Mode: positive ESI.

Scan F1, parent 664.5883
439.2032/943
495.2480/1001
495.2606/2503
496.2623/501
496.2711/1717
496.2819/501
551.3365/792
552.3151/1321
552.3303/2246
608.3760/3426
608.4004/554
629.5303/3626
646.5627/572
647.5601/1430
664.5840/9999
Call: Ion formula probably C41H78NO5+. This scan alone may not settle the call. RT 7.7 min.

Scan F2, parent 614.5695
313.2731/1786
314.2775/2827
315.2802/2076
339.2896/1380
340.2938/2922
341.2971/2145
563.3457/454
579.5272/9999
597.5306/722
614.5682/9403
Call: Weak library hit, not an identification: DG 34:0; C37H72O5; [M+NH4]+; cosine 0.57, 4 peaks. Tentative formulas, best first: C37H76NO5+ (score 0.20, explains 37%). RT 7.9 min.

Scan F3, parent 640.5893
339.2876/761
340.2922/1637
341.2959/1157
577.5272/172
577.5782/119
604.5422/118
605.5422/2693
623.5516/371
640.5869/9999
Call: The ion is C39H78NO5+. RT 8.0 min.

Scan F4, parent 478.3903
88.1124/9999 [C5H14N+]
281.0499/398
478.3884/4179 [precursor]
Call: Ion formula probably C29H52NO4+. Likely class: Steroids and steroid derivatives. RT 8.2 min.

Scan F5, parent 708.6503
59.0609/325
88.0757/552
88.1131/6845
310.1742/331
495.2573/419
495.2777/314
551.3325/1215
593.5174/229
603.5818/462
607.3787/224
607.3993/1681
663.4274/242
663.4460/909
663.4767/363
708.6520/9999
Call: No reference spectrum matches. No formula scored well. Low-mass fragments fit 88.1131 C5H14N+, 88.0757 C4H10NO+. RT 8.0 min.

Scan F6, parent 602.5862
236.2379/537 [C16H30N+]
250.2450/209
250.2587/383
262.2552/4421 [C18H32N+]
264.2642/143
280.2657/995 [C18H34NO+]
328.3130/239
567.5233/2697
567.5720/420
584.5875/1704
602.5864/9999 [precursor]
Call: Tentatively the lipid Cer 40:2;O2 (C40H77NO3, [M+H-H2O]+). RT 8.1 min.

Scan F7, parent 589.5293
59.0637/2524
74.1003/141
147.1161/198 [C11H15+]
369.3509/662
369.3661/209
370.3579/2164
589.5269/9999 [precursor]
Call: Ion formula probably C37H69N2O3+. This ion alone may not settle the call. RT 8.2 min.

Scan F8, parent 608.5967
236.2385/2661 [C16H30N+]
250.2525/670 [C17H32N+]
254.2471/671 [C16H32NO+]
264.2679/359
572.5783/1272 [C39H74NO+ loss of 2 H2O]
590.5856/9999 [C39H76NO2+ loss of H2O]
591.3505/318
Call: Tentatively the lipid Cer 39:1;O2 (C39H77NO3, [M+H]+). RT 8.2 min.

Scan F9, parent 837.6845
654.6143/1206
778.6072/2336 [C44H86NNaO6P+ loss of C3H9N]
837.6817/9999 [precursor]
Call: [M+Na]+ of SM 42:1;O2, C47H95N2O6P. RT 8.1 min.

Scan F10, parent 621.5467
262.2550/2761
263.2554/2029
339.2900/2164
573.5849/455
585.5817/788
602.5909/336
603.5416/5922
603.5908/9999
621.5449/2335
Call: Ion formula probably C39H73O5+. Some main peaks are unassigned, so the spectrum may be mixed. RT 8.0 min.

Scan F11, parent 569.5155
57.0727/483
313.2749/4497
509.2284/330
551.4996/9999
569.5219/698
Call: The ion is C35H69O5+. RT 7.9 min.

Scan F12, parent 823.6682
640.6008/1127
764.5930/2262 [C43H84NNaO6P+ loss of C3H9N]
823.6680/9999 [precursor]
Call: [M+Na]+ of SM 41:1;O2, C46H93N2O6P. RT 7.9 min.

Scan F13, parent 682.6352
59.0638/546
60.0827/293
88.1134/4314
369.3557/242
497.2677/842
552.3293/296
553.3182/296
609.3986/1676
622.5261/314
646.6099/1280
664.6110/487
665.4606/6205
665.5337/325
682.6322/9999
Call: The ion is C42H84NO5+. RT 8.0 min.

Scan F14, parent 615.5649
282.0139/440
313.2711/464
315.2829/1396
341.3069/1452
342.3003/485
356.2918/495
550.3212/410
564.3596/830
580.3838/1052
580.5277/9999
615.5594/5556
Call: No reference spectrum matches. Tentative formulas, best first: C36H75N2O5+ (score 0.09, explains 57%). Losses from the precursor: H2O + NH3 to 580.5277. RT 8.0 min.

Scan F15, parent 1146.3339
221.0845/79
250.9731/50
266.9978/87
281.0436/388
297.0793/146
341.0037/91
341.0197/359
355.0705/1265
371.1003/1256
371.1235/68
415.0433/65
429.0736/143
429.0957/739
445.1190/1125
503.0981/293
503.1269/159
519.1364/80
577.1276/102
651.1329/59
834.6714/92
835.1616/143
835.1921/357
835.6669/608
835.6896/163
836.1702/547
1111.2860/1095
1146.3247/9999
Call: Likely siloxane background ion. RT 8.1 min.

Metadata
Method: positive ion mode
Run type: pooled QC
Title: Metabolomics Workbench ST000675 - GNPS - Effects of rosiglitazone treatment on lipid composition
Tags: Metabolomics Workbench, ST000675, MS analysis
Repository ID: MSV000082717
